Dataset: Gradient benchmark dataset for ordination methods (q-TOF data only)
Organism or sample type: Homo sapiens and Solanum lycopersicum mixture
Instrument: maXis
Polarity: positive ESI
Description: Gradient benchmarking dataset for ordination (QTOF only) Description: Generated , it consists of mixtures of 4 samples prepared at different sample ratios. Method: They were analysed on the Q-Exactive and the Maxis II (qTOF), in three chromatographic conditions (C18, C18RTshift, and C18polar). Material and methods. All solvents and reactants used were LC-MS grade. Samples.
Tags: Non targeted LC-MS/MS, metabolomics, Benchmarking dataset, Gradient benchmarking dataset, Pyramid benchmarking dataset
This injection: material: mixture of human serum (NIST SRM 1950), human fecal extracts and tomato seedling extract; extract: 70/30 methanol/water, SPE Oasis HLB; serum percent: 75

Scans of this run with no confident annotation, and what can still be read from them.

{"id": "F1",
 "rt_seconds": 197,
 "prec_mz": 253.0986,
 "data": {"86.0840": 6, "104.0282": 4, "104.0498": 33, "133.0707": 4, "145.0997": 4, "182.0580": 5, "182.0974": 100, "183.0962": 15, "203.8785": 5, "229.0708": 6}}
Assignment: Candidate ion formulas, none certain: C15H13N2O2+, score 0.73. The first would be C15H12N2O2 as [M+H]+. Assuming C15H13N2O2+: peaks explained: 182.0974 C13H12N+, 104.0498 C7H6N+. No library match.

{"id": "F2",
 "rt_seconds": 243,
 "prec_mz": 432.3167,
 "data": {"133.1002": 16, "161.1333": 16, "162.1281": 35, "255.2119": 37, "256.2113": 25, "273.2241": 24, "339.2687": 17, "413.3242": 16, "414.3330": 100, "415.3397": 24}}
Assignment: Small ions: 162.1281 C11H16N+, 161.1333 C12H17+. No formula scored well. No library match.

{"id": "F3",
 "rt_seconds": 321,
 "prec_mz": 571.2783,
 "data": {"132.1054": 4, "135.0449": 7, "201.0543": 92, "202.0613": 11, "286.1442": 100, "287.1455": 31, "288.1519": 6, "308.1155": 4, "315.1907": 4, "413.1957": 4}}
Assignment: Possibly a dimer of the ion at 286.1442. Candidate ion formulas, none certain: C25H45N2NaO9P+, score 0.08. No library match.

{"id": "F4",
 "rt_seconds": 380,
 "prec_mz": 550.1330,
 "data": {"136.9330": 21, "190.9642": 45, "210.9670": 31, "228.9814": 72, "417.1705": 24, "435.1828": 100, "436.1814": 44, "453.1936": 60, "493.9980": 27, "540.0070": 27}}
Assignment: No formula scored well. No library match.

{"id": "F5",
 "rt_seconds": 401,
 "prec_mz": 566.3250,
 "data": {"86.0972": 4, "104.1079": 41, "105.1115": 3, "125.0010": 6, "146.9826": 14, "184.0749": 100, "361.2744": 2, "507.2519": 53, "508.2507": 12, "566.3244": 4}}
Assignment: Composition C28H50NNaO7P+; not identified further.

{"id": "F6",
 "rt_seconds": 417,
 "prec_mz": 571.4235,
 "data": {"125.0001": 8, "146.9816": 6, "184.0735": [11, "C9H12O4+•"], "275.1562": 7, "295.2252": [8, "C16H32NaO3+"], "296.2163": 5, "297.2062": [100, "C17H29O4+"], "298.2076": 19, "299.2083": 8, "449.2003": 4}}
Assignment: Composition C30H60NaO8+; not identified further. A better scan would help confirm this.

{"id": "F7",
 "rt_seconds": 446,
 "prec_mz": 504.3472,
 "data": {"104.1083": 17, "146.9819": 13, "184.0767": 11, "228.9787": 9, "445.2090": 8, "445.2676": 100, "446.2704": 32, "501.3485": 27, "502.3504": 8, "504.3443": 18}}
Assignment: Tentative composition C24H52NNaO6P+.

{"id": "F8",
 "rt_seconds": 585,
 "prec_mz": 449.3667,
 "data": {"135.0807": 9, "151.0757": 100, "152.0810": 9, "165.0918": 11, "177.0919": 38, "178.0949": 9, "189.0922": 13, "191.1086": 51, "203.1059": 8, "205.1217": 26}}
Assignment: Small ions: 165.0918 C10H13O2+, 135.0807 C9H11O+. No formula scored well. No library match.

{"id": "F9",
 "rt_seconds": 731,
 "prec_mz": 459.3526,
 "data": {"137.0961": [4, "C9H13O+"], "149.0958": [4, "C10H13O+"], "164.0827": 5, "165.0913": [100, "C10H13O2+"], "166.0938": 13, "189.0907": [6, "C12H13O2+"], "191.1049": 5, "203.1075": [10, "C13H15O2+"], "205.1213": 11, "217.1227": [4, "C14H17O2+"]}}
Assignment: Tentative composition C29H47O4+. Class: Prenol lipids. A better scan would help confirm this.

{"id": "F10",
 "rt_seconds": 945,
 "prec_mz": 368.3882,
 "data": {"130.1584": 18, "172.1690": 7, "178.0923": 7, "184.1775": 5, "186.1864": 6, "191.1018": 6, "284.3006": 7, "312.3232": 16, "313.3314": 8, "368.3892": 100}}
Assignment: Mass differences fit C4H8 to 312.3232. No formula scored well. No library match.
